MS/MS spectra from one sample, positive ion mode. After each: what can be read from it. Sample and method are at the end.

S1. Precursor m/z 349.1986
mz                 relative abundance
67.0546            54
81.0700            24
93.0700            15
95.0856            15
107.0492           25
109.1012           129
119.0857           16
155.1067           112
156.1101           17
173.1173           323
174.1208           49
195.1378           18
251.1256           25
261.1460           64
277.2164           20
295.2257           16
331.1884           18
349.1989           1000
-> Ion formula probably C20H29O5+. A better scan would help confirm this. Estimated probability 0.78. Eluted at 246 s.
Peaks:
- 349.1989 C20H29O5+ (precursor)
- 331.1884 C20H27O4+ (H2O lost)
- 277.2164 C18H29O2+ (C2O3 lost)
- 195.1378 C12H19O2+
- 173.1173 C9H17O3+
- 155.1067 C9H15O2+
- 119.0857 C9H11+
- 109.1012 C8H13+
- 107.0492 C7H7O+
- 95.0856 C7H11+
- 93.0700 C7H9+
- 81.0700 C6H9+
- 67.0546 C5H7+

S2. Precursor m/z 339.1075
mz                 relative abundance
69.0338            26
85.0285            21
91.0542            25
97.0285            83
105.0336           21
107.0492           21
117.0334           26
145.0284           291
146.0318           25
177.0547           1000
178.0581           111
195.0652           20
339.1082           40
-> Tentatively HY-N2723, COc1cc(C=CC(=O)OCC2OC(O)C(O)C(O)C2O)ccc1O or a related isomer (C16H20O9, [M+H-H2O]+). Likely class: Cinnamic acids and derivatives. Estimated probability 0.51. Eluted at 247 s.
Peaks:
- 339.1082 C16H19O8+ (precursor)
- 177.0547 C10H9O3+
- 145.0284 C9H5O2+
- 97.0285 C5H5O2+
Ranked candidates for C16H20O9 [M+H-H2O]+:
- 0.19 HY-N2723, COc1cc(C=CC(=O)OCC2OC(O)C(O)C(O)C2O)ccc1O
- 0.14 Feruloyl Hexoside, COc1cc(C=CC(=O)OC2OC(CO)C(O)C(O)C2O)ccc1O
- 0.67 not listed

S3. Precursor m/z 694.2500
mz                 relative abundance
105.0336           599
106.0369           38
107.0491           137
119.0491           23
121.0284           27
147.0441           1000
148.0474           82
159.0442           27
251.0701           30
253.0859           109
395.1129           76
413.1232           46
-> C36H40NO13+; most likely C36H36O13 as [M+NH4]+. No structure assigned. A better scan would help confirm this. Estimated probability 0.80. Eluted at 248 s.
Peaks:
- 413.1232 C22H21O8+
- 395.1129 C22H19O7+
- 253.0859 C16H13O3+
- 107.0491 C7H7O+
- 105.0336 C7H5O+

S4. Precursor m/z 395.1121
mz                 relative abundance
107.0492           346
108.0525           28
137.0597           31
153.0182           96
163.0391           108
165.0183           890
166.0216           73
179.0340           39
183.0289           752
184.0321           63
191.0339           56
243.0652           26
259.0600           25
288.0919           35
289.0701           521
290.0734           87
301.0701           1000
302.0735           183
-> Tentatively O=C1CC(c2ccc(O)c(O)c2)Oc2cc(O)c(Cc3ccccc3O)c(O)c21 or a related isomer (C22H18O7, [M+H]+). Likely class: Diarylheptanoids. Estimated probability 0.51. Eluted at 251 s.
Peaks:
- 301.0701 C16H13O6+ (C6H6O lost)
- 289.0701 C15H13O6+
- 191.0339 C10H7O4+
- 183.0289 C8H7O5+
- 165.0183 C8H5O4+
- 163.0391 C9H7O3+
- 153.0182 C7H5O4+
- 107.0492 C7H7O+
Ranked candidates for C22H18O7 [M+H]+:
- 0.38 O=C1CC(c2ccc(O)c(O)c2)Oc2cc(O)c(Cc3ccccc3O)c(O)c21
- 0.62 not listed

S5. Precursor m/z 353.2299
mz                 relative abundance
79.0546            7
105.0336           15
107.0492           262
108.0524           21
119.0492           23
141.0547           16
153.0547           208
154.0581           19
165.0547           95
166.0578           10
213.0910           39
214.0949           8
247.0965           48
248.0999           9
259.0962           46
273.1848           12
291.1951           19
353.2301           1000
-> C18H34NaO5+; most likely C18H34O5 as [M+Na]+. No structure assigned. A better scan would help confirm this. Estimated probability 0.73. Eluted at 254 s.
Peaks:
- 353.2301 C18H34NaO5+ (precursor)
- 153.0547 C8H9O3+
- 141.0547 C7H9O3+
- 119.0492 C8H7O+
- 107.0492 C7H7O+
- 105.0336 C7H5O+

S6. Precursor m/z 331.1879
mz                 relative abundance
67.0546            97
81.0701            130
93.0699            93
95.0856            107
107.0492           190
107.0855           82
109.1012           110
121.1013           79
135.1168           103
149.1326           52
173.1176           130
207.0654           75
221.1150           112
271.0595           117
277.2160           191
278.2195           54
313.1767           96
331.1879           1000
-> C20H27O4+; most likely C20H26O4 as [M+H]+. No structure assigned. A better scan would help confirm this. Estimated probability 0.74. Eluted at 255 s.
Peaks:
- 331.1879 C20H27O4+ (precursor)
- 207.0654 C11H11O4+
- 173.1176 C9H17O3+
- 149.1326 C11H17+
- 135.1168 C10H15+
- 121.1013 C9H13+
- 109.1012 C8H13+
- 107.0855 C8H11+
- 107.0492 C7H7O+
- 95.0856 C7H11+
- 93.0699 C7H9+
- 81.0701 C6H9+
- 67.0546 C5H7+

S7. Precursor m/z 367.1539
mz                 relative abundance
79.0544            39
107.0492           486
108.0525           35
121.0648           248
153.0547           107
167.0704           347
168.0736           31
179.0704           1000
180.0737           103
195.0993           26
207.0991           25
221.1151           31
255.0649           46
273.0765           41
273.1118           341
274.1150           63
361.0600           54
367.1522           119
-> Ion formula probably C22H23O5+. Estimated probability 0.59. Eluted at 261 s.
Peaks:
- 367.1522 C22H23O5+ (precursor)
- 273.1118 C16H17O4+ (C6H6O lost)
- 273.0765 C15H13O5+ (C7H10 lost)
- 255.0649 C15H11O4+
- 179.0704 C10H11O3+
- 167.0704 C9H11O3+
- 153.0547 C8H9O3+
- 121.0648 C8H9O+
- 107.0492 C7H7O+

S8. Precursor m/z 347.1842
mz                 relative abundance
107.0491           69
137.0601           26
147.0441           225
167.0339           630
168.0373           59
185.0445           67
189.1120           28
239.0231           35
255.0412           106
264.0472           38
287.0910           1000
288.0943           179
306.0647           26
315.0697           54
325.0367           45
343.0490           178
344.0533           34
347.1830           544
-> Ion formula probably C20H27O5+. Much of the strong signal is not assigned to this ion. Eluted at 261 s.

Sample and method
Organism: Mus musculus
Acquired on: Q Exactive
Preparation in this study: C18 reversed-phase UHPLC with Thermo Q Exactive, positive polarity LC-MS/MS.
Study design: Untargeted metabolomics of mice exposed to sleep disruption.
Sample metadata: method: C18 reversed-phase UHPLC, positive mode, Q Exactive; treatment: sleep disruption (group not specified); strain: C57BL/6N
Title: ONR MouseStudy
Tags: Sleep disruption
MassIVE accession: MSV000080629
